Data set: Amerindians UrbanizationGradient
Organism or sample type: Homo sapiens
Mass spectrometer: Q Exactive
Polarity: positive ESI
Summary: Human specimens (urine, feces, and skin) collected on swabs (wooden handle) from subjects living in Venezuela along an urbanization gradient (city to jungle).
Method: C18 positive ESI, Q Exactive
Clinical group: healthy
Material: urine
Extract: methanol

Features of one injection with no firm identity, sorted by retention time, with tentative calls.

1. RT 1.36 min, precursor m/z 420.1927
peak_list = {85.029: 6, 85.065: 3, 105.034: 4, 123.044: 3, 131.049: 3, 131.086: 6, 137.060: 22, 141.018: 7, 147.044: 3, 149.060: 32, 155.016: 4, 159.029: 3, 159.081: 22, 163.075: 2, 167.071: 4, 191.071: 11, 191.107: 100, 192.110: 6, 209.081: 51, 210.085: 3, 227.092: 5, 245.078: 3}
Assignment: Candidate ion formulas, none certain: C21H27FN3O5+ (score 0.10, explains 100%). Low-mass fragments fit 131.086 C10H11+, 85.029 C4H5O2+.

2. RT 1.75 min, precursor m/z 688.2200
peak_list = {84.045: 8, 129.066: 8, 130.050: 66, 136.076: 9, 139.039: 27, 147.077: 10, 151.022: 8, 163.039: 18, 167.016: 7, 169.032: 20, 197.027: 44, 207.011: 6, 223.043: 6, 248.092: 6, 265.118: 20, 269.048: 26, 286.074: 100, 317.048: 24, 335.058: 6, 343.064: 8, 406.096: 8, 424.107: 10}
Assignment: Low-mass fragments fit 147.077 C5H11N2O3+, 139.039 C7H7O3+, 136.076 C8H10NO+, 130.050 C5H8NO3+, 129.066 C5H9N2O2+, 84.045 C4H6NO+.

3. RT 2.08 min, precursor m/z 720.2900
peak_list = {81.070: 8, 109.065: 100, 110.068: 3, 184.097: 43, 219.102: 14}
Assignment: Low-mass fragments fit 109.065 C7H9O+, 81.070 C6H9+.

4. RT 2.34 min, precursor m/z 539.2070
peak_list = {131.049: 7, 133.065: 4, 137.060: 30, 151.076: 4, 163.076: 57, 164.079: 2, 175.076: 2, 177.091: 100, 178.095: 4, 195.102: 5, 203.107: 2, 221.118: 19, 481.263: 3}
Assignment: Candidate ion formulas, none certain: C33H31O7+ (score 0.58, explains 90%); C21H35N2O14+ (score 0.15, explains 97%). Top candidate: [M+H]+ of C33H30O7. Under C33H31O7+: assigned ions: 221.118 C13H17O3+, 195.102 C11H15O3+, 177.091 C11H13O2+, 163.076 C10H11O2+, 137.060 C8H9O2+, 133.065 C9H9O+, 131.049 C9H7O+.

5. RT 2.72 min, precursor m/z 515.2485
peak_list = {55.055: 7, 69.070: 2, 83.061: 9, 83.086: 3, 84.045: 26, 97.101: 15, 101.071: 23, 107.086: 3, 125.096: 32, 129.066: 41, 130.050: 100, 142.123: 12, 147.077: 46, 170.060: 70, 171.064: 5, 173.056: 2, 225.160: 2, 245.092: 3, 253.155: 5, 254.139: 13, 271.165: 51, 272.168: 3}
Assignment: Ion formula probably C26H35N4O7+. Likely class: Carboxylic acids and derivatives.
Fragment ions: 271.165 = C13H23N2O4+ | 254.139 = C13H20NO4+ | 253.155 = C13H21N2O3+ | 170.060 = C11H8NO+ | 147.077 = C5H11N2O3+ | 142.123 = C8H16NO+ | 130.050 = C5H8NO3+ | 129.066 = C5H9N2O2+ | 125.096 = C8H13O+ | 101.071 = C4H9N2O+ | 97.101 = C7H13+ | 84.045 = C4H6NO+ | 83.061 = C4H7N2+ | 55.055 = C4H7+

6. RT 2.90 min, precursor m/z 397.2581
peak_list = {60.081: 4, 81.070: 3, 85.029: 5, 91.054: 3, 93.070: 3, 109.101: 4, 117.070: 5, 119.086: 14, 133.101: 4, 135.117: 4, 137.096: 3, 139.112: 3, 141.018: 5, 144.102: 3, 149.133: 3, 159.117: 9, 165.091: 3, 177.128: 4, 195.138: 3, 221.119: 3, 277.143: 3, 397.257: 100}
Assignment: Low-mass fragments fit 159.117 C12H15+, 149.133 C11H17+, 144.102 C7H14NO2+, 139.112 C9H15O+, 137.096 C9H13O+, 135.117 C10H15+, 133.101 C10H13+, 119.086 C9H11+, 117.070 C9H9+, 109.101 C8H13+, 93.070 C7H9+, 91.054 C7H7+, 85.029 C4H5O2+, 81.070 C6H9+, 60.081 C3H10N+. Possible markers: 91.054 (benzyl or tropylium), 85.029 (the acylcarnitine marker).

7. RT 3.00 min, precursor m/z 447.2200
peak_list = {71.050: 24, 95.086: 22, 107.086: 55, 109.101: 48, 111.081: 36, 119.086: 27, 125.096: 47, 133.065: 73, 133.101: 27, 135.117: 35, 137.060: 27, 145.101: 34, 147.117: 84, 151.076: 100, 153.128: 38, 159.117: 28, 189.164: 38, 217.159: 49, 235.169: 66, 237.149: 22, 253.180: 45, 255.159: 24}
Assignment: C21H35O10+; most likely C21H34O10 as [M+H]+. No structure assigned.
Fragment ions: 255.159 = C14H23O4+ | 253.180 = C15H25O3+ | 237.149 = C14H21O3+ | 235.169 = C15H23O2+ | 217.159 = C15H21O+ | 189.164 = C14H21+ | 159.117 = C12H15+ | 153.128 = C10H17O+ | 151.076 = C9H11O2+ | 147.117 = C11H15+ | 145.101 = C11H13+ | 137.060 = C8H9O2+ | 135.117 = C10H15+ | 133.101 = C10H13+ | 133.065 = C9H9O+ | 125.096 = C8H13O+ | 119.086 = C9H11+ | 111.081 = C7H11O+ | 109.101 = C8H13+ | 107.086 = C8H11+ | 95.086 = C7H11+ | 71.050 = C4H7O+

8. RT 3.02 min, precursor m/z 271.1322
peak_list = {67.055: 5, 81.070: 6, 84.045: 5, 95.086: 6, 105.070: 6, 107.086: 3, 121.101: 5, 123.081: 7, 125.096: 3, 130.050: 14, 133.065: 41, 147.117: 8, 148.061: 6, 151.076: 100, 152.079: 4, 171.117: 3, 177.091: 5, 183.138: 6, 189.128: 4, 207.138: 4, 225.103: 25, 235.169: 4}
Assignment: Ion formula probably C17H19O3+.
Fragment ions: 177.091 = C11H13O2+ (loss of C6H6O) | 151.076 = C9H11O2+ | 147.117 = C11H15+ | 133.065 = C9H9O+ | 123.081 = C8H11O+ | 121.101 = C9H13+ | 105.070 = C8H9+ | 95.086 = C7H11+ | 81.070 = C6H9+ | 67.055 = C5H7+
